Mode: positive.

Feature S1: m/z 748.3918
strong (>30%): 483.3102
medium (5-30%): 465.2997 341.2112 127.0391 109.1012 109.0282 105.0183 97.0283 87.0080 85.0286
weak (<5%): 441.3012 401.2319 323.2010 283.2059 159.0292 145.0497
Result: Tentative formulas, best first: C39H58NO13+ 0.53. If C39H58NO13+: assigned ions: 483.3102 C30H43O5+, 465.2997 C30H41O4+, 441.3012 C28H41O4+, 341.2112 C22H29O3+, 159.0292 C6H7O5+, 127.0391 C6H7O3+, 109.1012 C8H13+, 109.0282 C6H5O2+, 105.0183 C3H5O4+, 97.0283 C5H5O2+, 87.0080 C3H3O3+, 85.0286 C4H5O2+. tR 4.3 min.

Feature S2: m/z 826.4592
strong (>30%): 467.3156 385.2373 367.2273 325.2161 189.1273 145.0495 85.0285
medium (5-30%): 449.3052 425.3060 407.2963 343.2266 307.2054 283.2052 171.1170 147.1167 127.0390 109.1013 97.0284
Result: C42H68NO15+; most likely C42H64O15 as [M+NH4]+. No structure assigned. Likely class: Steroids and steroid derivatives. tR 3.7 min.
Peak formulas, by exact mass: 85.0285 = C4H5O2+; 97.0284 = C5H5O2+; 109.1013 = C8H13+; 127.0390 = C6H7O3+; 145.0495 = C6H9O4+; 147.1167 = C11H15+; 171.1170 = C13H15+; 189.1273 = C13H17O+; 283.2052 = C20H27O+; 307.2054 = C22H27O+; 325.2161 = C22H29O2+; 343.2266 = C22H31O3+; 367.2273 = C24H31O3+; 385.2373 = C24H33O4+; 407.2963 = C28H39O2+; 425.3060 = C28H41O3+; 449.3052 = C30H41O3+; 467.3156 = C30H43O4+

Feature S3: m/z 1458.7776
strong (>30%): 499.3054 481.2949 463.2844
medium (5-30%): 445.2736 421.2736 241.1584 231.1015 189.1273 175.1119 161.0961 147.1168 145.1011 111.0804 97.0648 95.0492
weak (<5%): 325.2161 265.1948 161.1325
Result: [2M+NH4]+ of C38H56O13; a weak lead is Cucurbitacin B 2-O-beta-D-glucoside, CC(=O)OC(C)(C)C=CC(=O)C(C)(O)C1C(O)CC2(C)C3CC=C4C(CC(OC5OC(CO)C(O)C(O)C5O)C(=O)C4(C)C)C3(C)C(=O)CC12C or something close to it. Likely class: Steroids and steroid derivatives. This ion alone may not settle the call. tR 3.7 min.
Peak formulas, by exact mass: 95.0492 = C6H7O+; 97.0648 = C6H9O+; 111.0804 = C7H11O+; 145.1011 = C11H13+; 147.1168 = C11H15+; 161.0961 = C11H13O+; 161.1325 = C12H17+; 175.1119 = C12H15O+; 189.1273 = C13H17O+; 231.1015 = C14H15O3+; 241.1584 = C17H21O+; 265.1948 = C20H25+; 325.2161 = C22H29O2+; 421.2736 = C28H37O3+; 445.2736 = C30H37O3+; 463.2844 = C30H39O4+; 481.2949 = C30H41O5+; 499.3054 = C30H43O6+

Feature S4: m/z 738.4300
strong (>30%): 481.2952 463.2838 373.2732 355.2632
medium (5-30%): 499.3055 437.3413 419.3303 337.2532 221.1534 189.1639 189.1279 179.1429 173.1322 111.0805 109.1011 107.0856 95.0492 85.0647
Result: Fragments with one fitting formula: 173.1322 C13H17+, 111.0805 C7H11O+, 109.1011 C8H13+, 107.0856 C8H11+, 95.0492 C6H7O+, 85.0647 C5H9O+. tR 3.8 min.

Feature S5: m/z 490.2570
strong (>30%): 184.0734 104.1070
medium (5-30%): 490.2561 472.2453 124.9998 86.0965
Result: Tentative formulas, best first: C23H41NO8P+ 0.87. The first would be C23H40NO8P as [M+H]+. If C23H41NO8P+: fragment formulas: 472.2453 C23H39NO7P+, 184.0734 C5H15NO4P+, 124.9998 C2H6O4P+, 104.1070 C5H14NO+, 86.0965 C5H12N+. tR 3.6 min.

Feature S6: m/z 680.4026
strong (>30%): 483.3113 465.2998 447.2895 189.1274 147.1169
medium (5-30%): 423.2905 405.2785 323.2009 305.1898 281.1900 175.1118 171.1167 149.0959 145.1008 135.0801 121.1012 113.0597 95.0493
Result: C36H58NO11+; most likely C36H54O11 as [M+NH4]+. No structure assigned. tR 4.0 min.
Peak formulas, by exact mass: 95.0493 = C6H7O+; 113.0597 = C6H9O2+; 121.1012 = C9H13+; 135.0801 = C9H11O+; 145.1008 = C11H13+; 147.1169 = C11H15+; 149.0959 = C10H13O+; 171.1167 = C13H15+; 175.1118 = C12H15O+; 189.1274 = C13H17O+; 281.1900 = C20H25O+; 305.1898 = C22H25O+; 323.2009 = C22H27O2+; 423.2905 = C28H39O3+; 483.3113 = C30H43O5+

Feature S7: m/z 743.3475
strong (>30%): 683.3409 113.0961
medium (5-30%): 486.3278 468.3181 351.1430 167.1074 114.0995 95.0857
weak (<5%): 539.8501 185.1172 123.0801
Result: Fragments with one fitting formula: 167.1074 C10H15O2+, 113.0961 C7H13O+, 95.0857 C7H11+. tR 3.6 min.

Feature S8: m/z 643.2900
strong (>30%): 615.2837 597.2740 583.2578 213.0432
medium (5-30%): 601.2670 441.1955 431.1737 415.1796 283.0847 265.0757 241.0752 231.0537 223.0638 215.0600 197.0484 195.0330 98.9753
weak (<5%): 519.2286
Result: Tentative formulas, best first: C30H47N2O11S+ 0.11. tR 4.5 min.

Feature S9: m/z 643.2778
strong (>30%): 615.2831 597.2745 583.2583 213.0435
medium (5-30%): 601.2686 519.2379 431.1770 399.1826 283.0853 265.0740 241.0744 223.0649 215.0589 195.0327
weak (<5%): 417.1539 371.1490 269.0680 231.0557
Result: Losses from the precursor: CO to 615.2831, C2H2O to 601.2686, C2H4O2 to 583.2583. tR 4.4 min.

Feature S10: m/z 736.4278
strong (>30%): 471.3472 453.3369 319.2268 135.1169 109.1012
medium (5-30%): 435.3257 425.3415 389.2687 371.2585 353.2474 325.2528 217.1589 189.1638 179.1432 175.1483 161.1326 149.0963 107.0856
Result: C39H62NO12+; most likely C39H58O12 as [M+NH4]+. No structure assigned. tR 4.2 min.
Peak formulas, by exact mass: 107.0856 = C8H11+; 109.1012 = C8H13+; 135.1169 = C10H15+; 149.0963 = C10H13O+; 161.1326 = C12H17+; 175.1483 = C13H19+; 179.1432 = C12H19O+; 189.1638 = C14H21+; 217.1589 = C15H21O+; 319.2268 = C20H31O3+; 325.2528 = C23H33O+; 353.2474 = C24H33O2+; 371.2585 = C24H35O3+; 389.2687 = C24H37O4+; 425.3415 = C29H45O2+; 435.3257 = C30H43O2+; 453.3369 = C30H45O3+; 471.3472 = C30H47O4+

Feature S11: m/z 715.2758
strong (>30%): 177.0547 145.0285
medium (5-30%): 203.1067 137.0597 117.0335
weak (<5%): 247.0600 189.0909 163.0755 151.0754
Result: Tentative composition C40H43O12+. Likely class: Dibenzylbutane lignans. tR 4.8 min.
Peak formulas, by exact mass: 117.0335 = C8H5O+; 137.0597 = C8H9O2+; 145.0285 = C9H5O2+; 151.0754 = C9H11O2+; 163.0755 = C10H11O2+; 177.0547 = C10H9O3+; 189.0909 = C12H13O2+; 203.1067 = C13H15O2+

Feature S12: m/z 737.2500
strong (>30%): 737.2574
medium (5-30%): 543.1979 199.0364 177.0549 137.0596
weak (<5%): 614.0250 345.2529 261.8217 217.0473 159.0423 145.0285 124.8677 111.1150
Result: Tentative formulas, best first: C25H46N4O19P+ 0.25. tR 4.9 min.

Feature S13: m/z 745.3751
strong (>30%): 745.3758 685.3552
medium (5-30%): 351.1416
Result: Likely Arvenin II, CC(=O)OC(C)(C)CCC(=O)C(C)(O)C1C(O)CC2(C)C3CC=C4C(CC(OC5OC(CO)C(O)C(O)C5O)C(=O)C4(C)C)C3(C)C(=O)CC12C or a close isomer (C38H58O13, [M+Na]+). Likely class: Steroids and steroid derivatives. tR 3.7 min.
Peak formulas, by exact mass: 351.1416 = C16H24NaO7+; 685.3552 = C36H54NaO11+ (loss of C2H4O2); 745.3758 = C38H58NaO13+ (precursor)
Structure candidates for C38H58O13 [M+Na]+, most likely first: Arvenin II, CC(=O)OC(C)(C)CCC(=O)C(C)(O)C1C(O)CC2(C)C3CC=C4C(CC(OC5OC(CO)C(O)C(O)C5O)C(=O)C4(C)C)C3(C)C(=O)CC12C: 0.45; none of these: 0.55

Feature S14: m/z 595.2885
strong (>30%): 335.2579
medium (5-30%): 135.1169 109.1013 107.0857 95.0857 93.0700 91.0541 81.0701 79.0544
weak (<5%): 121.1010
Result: Probably LPI 18:3, C27H47O12P, as [M+H]+. tR 4.6 min.
Peak formulas, by exact mass: 79.0544 = C6H7+; 81.0701 = C6H9+; 91.0541 = C7H7+; 93.0700 = C7H9+; 95.0857 = C7H11+; 107.0857 = C8H11+; 109.1013 = C8H13+; 121.1010 = C9H13+; 135.1169 = C10H15+; 335.2579 = C21H35O3+

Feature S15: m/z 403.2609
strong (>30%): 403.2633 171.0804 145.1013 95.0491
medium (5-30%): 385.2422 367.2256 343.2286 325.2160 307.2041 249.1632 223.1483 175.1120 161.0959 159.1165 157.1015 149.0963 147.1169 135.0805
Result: Fragments with one fitting formula: 159.1165 C12H15+, 157.1015 C12H13+, 149.0963 C10H13O+, 147.1169 C11H15+, 145.1013 C11H13+, 135.0805 C9H11O+. tR 4.4 min.

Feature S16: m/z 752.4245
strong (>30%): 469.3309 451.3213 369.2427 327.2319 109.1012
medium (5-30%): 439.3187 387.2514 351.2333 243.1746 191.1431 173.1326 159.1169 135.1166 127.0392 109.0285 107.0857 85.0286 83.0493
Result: Tentative composition C39H62NO13+. This scan alone may not settle the call. tR 3.9 min.
Peak formulas, by exact mass: 83.0493 = C5H7O+; 85.0286 = C4H5O2+; 107.0857 = C8H11+; 109.0285 = C6H5O2+; 109.1012 = C8H13+; 127.0392 = C6H7O3+; 135.1166 = C10H15+; 159.1169 = C12H15+; 173.1326 = C13H17+; 191.1431 = C13H19O+; 243.1746 = C17H23O+; 327.2319 = C22H31O2+; 351.2333 = C24H31O2+; 369.2427 = C24H33O3+; 387.2514 = C24H35O4+; 439.3187 = C29H43O3+; 451.3213 = C30H43O3+; 469.3309 = C30H45O4+

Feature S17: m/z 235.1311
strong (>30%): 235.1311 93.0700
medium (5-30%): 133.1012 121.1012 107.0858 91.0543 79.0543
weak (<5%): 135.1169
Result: Tentative composition C12H20NaO3+. This spectrum alone may not be enough to confirm it. tR 4.1 min.
Peak formulas, by exact mass: 79.0543 = C6H7+; 91.0543 = C7H7+; 93.0700 = C7H9+; 107.0858 = C8H11+; 121.1012 = C9H13+; 133.1012 = C10H13+; 235.1311 = C12H20NaO3+ (precursor)

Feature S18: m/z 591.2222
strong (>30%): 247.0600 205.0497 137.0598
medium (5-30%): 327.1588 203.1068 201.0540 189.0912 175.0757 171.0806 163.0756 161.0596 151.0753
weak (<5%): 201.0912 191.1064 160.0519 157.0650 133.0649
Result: Tentative formulas, best first: C33H35O10+ 0.51; C26H40O13P+ 0.08. The first would be C33H34O10 as [M+H]+. If C33H35O10+: peaks explained: 327.1588 C20H23O4+, 247.0600 C13H11O5+, 205.0497 C11H9O4+, 203.1068 C13H15O2+, 201.0540 C12H9O3+, 189.0912 C12H13O2+, 175.0757 C11H11O2+, 171.0806 C12H11O+, 163.0756 C10H11O2+, 161.0596 C10H9O2+, 151.0753 C9H11O2+, 137.0598 C8H9O2+. tR 4.8 min.

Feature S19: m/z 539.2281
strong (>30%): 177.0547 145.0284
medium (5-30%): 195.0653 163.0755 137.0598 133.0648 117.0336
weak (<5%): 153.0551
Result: Likely Hanultarin, COc1cc(C=CC(=O)OCC(Cc2ccc(O)c(OC)c2)C(CO)Cc2ccc(O)c(OC)c2)ccc1O (C30H34O9, [M+H]+). Likely class: Dibenzylbutane lignans. tR 4.1 min.
Peak formulas, by exact mass: 117.0336 = C8H5O+; 133.0648 = C9H9O+; 137.0598 = C8H9O2+ (piece *Cc1ccc(O)c(OC)c1); 145.0284 = C9H5O2+; 163.0755 = C10H11O2+; 177.0547 = C10H9O3+ feruloyl acylium; 195.0653 = C10H11O4+ (piece *OC(=O)C=Cc1ccc(O)c(OC)c1)
Structure candidates for C30H34O9 [M+H]+, most likely first: Hanultarin, COc1cc(C=CC(=O)OCC(Cc2ccc(O)c(OC)c2)C(CO)Cc2ccc(O)c(OC)c2)ccc1O: 0.75; none of these: 0.25

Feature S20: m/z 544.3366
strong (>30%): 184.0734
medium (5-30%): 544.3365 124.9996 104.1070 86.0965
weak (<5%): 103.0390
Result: Tentatively the lipid LPC 20:4 (C28H50NO7P, [M+H]+). tR 5.0 min.
Peak formulas, by exact mass: 86.0965 = C5H12N+; 104.1070 = C5H14NO+; 124.9996 = C2H6O4P+; 184.0734 = C5H15NO4P+; 544.3365 = C28H51NO7P+ (precursor)

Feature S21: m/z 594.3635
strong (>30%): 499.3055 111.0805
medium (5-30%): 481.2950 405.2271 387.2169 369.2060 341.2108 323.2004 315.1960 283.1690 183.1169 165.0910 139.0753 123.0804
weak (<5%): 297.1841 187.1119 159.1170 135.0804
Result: [M+NH4]+ of C32H48O9; a weak lead is CC(=O)OC(C)(C)C=CC(=O)C(C)(O)C1C(O)CC2(C)C3C(O)C=C4C(CC(O)C(O)C4(C)C)C3(C)C(=O)CC12C or something close to it. Likely class: Steroids and steroid derivatives. tR 3.7 min.
Peak formulas, by exact mass: 111.0805 = C7H11O+; 123.0804 = C8H11O+; 135.0804 = C9H11O+; 139.0753 = C8H11O2+; 159.1170 = C12H15+; 165.0910 = C10H13O2+; 183.1169 = C14H15+; 187.1119 = C13H15O+; 283.1690 = C19H23O2+; 297.1841 = C20H25O2+; 315.1960 = C20H27O3+; 323.2004 = C22H27O2+; 341.2108 = C22H29O3+; 387.2169 = C23H31O5+; 405.2271 = C23H33O6+; 481.2950 = C30H41O5+; 499.3055 = C30H43O6+ (loss of C2H9NO3)
Structure candidates for C32H48O9 [M+NH4]+, most likely first: CC(=O)OC(C)(C)C=CC(=O)C(C)(O)C1C(O)CC2(C)C3C(O)C=C4C(CC(O)C(O)C4(C)C)C3(C)C(=O)CC12C: 0.34; CC(=O)OC1C(C(C)(O)C(=O)C=CC(C)(C)O)C2(C)CC(=O)C3(C)C4CC(O)C(O)C(C)(C)C4=CCC3C2(C)C1O: 0.05; CC(=O)OC(C)(C)C=CC(=O)C(C)(O)C1C(O)CC2(C)C3CC=C(C(C)C)C(CC(=O)CO)C3(CO)C(=O)CC12C: 0.04; CC(=O)OC1C(O)C(C(C)(O)C(=O)C=CC(C)(C)O)C2(C)CC(=O)C3(C)C4CC(O)C(O)C(C)(C)C4=CCC3C12C: 0.04; none of these: 0.53

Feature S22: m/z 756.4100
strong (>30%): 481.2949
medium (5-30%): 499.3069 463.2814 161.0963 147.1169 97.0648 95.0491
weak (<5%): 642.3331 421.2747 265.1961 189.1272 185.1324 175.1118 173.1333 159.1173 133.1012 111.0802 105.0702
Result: Tentative formulas, best first: C38H63NO12P+ 0.19. Fragments with one fitting formula: 147.1169 C11H15+, 97.0648 C6H9O+, 95.0491 C6H7O+. tR 3.7 min.

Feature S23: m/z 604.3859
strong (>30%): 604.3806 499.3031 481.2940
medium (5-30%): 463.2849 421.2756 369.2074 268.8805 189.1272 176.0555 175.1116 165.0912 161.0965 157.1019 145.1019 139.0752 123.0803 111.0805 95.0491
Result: Composition C34H54NO8+; not identified further. tR 4.4 min.

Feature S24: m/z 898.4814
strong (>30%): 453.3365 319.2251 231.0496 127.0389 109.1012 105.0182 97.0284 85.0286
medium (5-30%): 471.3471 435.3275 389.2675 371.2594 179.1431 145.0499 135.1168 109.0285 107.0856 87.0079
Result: C45H72NO17+; most likely C45H68O17 as [M+NH4]+. No structure assigned. tR 3.8 min.
Peak formulas, by exact mass: 85.0286 = C4H5O2+; 87.0079 = C3H3O3+; 97.0284 = C5H5O2+; 105.0182 = C3H5O4+; 107.0856 = C8H11+; 109.0285 = C6H5O2+; 109.1012 = C8H13+; 127.0389 = C6H7O3+; 135.1168 = C10H15+; 145.0499 = C6H9O4+; 179.1431 = C12H19O+; 231.0496 = C9H11O7+; 371.2594 = C24H35O3+; 389.2675 = C24H37O4+; 435.3275 = C30H43O2+; 453.3365 = C30H45O3+; 471.3471 = C30H47O4+

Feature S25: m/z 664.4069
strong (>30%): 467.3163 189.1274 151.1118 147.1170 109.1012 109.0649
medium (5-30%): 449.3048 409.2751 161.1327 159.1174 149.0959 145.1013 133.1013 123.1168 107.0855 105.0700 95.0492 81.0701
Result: C36H58NO10+; most likely C36H54O10 as [M+NH4]+. No structure assigned. tR 3.6 min.
Peak formulas, by exact mass: 81.0701 = C6H9+; 95.0492 = C6H7O+; 105.0700 = C8H9+; 107.0855 = C8H11+; 109.0649 = C7H9O+; 109.1012 = C8H13+; 123.1168 = C9H15+; 133.1013 = C10H13+; 145.1013 = C11H13+; 147.1170 = C11H15+; 149.0959 = C10H13O+; 151.1118 = C10H15O+; 159.1174 = C12H15+; 161.1327 = C12H17+; 189.1274 = C13H17O+; 409.2751 = C27H37O3+; 467.3163 = C30H43O4+

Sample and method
Species: Cucumis melo
Acquired on: q-exactive
Treatment: untreated seeds (control)
Material: root
Time: 45 days plant
Title: Bacterized plants 2 - control and 3610
Keywords: Bacillus, melon
